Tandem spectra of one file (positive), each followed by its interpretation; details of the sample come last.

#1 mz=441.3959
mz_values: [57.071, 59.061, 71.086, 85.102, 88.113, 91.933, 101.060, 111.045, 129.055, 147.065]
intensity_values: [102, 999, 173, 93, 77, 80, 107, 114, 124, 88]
Ion C27H53O4+, likely [M+H]+ of C27H52O4; structure open. Some main peaks are unassigned, so the spectrum may be mixed. Elutes at 5.9 min.

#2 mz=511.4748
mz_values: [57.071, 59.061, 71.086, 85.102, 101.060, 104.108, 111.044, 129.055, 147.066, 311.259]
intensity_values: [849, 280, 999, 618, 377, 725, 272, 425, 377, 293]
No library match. No confident formula. Low-mass fragments fit 104.108 C5H14NO+, 85.102 C6H13+, 71.086 C5H11+, 59.061 C2H7N2+, 57.071 C4H9+. Often a marker: 104.108 (choline); isomers are possible. Elutes at 5.9 min.

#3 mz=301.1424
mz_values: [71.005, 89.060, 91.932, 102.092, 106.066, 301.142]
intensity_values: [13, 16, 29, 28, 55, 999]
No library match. No confident formula. Low-mass fragments fit 106.066 C7H8N+, 89.060 C4H9O2+. Often a marker: 89.060 (polyethylene glycol unit); isomers are possible. Elutes at 6.0 min.

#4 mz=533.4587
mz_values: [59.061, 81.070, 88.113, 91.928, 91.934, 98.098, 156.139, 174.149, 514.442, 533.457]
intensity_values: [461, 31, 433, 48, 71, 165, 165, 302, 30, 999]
Tentative composition C32H62NaO4+. This ion alone may not settle the call. Some main peaks are unassigned, so the spectrum may be mixed. Elutes at 5.9 min.

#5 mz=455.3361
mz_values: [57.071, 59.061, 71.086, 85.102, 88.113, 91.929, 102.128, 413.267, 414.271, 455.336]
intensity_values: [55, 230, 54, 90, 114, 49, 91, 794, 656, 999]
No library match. No confident formula. Low-mass fragments fit 102.128 C6H16N+, 88.113 C5H14N+, 85.102 C6H13+, 71.086 C5H11+, 59.061 C2H7N2+, 57.071 C4H9+. Elutes at 5.8 min.

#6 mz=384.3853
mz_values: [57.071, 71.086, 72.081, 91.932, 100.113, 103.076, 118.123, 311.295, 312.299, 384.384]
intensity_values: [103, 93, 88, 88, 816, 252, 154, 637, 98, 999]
Tentatively Diethylaminoethyl stearate, CCCCCCCCCCCCCCCCCC(=O)OCCN(CC)CC or a related isomer (C24H49NO2, [M+H]+). Elutes at 5.9 min.
Chance of each structure for C24H49NO2 [M+H]+: Diethylaminoethyl stearate, CCCCCCCCCCCCCCCCCC(=O)OCCN(CC)CC, p=59% | other, p=41%
Assigned peaks: 384.384 = C24H50NO2+ (precursor) | 311.295 = C20H39O2+ loss of C4H11N | 118.123 = C6H16NO+ | 103.076 = C5H11O2+ | 100.113 = C6H14N+ | 72.081 = C4H10N+ | 71.086 = C5H11+ | 57.071 = C4H9+

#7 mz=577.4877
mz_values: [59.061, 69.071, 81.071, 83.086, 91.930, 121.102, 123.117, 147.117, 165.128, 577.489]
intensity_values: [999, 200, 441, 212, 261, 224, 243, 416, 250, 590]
Tentative composition C36H65O5+. The call may need more than this one scan. Elutes at 6.0 min.
Assigned peaks: 577.489 = C36H65O5+ (precursor) | 165.128 = C11H17O+ | 147.117 = C11H15+ | 123.117 = C9H15+ | 121.102 = C9H13+ | 83.086 = C6H11+ | 81.071 = C6H9+ | 69.071 = C5H9+

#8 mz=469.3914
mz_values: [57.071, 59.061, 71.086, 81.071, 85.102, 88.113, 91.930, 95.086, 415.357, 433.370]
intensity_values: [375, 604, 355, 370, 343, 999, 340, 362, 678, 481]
Tentative composition C28H53O5+. A better scan would help confirm this. Elutes at 5.8 min.
Assigned peaks: 433.370 = C28H49O3+ loss of 2 H2O | 415.357 = C28H47O2+ loss of 3 H2O | 95.086 = C7H11+ | 85.102 = C6H13+ | 81.071 = C6H9+ | 71.086 = C5H11+ | 57.071 = C4H9+

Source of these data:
Organism: Homo sapiens
MS platform: Q-Exactive
Study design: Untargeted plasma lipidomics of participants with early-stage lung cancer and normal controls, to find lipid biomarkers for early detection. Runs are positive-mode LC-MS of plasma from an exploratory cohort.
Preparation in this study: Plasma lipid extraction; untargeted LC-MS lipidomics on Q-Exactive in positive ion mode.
Method: positive mode LC-MS, Q-Exactive
Clinical group: normal control
Material: plasma
Data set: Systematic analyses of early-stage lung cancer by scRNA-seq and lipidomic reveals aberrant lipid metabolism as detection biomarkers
